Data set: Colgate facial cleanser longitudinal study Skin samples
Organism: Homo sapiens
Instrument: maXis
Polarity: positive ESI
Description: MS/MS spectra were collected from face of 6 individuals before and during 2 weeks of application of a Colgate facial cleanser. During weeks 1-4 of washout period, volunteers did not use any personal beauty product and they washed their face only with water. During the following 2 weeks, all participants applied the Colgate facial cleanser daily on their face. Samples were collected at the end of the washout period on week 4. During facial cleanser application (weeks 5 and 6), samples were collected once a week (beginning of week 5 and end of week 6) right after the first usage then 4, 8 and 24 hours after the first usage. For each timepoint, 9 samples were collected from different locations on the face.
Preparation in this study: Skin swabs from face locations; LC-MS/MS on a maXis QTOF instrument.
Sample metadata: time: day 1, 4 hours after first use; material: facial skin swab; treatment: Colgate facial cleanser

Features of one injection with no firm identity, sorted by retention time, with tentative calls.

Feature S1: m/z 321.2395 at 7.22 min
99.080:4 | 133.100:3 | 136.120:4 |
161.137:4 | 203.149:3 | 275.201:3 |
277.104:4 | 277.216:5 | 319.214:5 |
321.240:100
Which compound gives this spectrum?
Best ion formula, uncertain: C20H33O3+. This scan alone may not settle the call.

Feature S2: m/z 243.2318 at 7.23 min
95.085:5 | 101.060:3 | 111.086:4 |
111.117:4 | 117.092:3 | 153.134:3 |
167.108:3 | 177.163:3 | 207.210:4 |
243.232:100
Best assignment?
C15H31O2+; most likely C15H30O2 as [M+H]+. No structure assigned. Confidence 0.87.
Possible structures for C15H30O2 [M+H]+ (probability): 32% Methyl tetradecanoate, CCCCCCCCCCCCCC(=O)OC; 7% Tridecyl acetate, CCCCCCCCCCCCCOC(C)=O; 4% 4,12-dimethyl-tridecanoic acid, CC(C)CCCCCCCC(C)CCC(=O)O; 57% other
Peak formulas, by exact mass: 243.232 precursor; 207.210 C15H27+ loss of 2 H2O; 177.163 C13H21+ loss of C2H10O2; 117.092 C6H13O2+; 111.117 C8H15+; 101.060 C5H9O2+; 95.085 C7H11+

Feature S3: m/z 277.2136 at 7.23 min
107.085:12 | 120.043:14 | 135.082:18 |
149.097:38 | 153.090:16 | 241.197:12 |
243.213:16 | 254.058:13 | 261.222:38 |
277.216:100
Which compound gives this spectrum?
Best ion formula, uncertain: C16H30NaO2+. This scan alone may not settle the call.
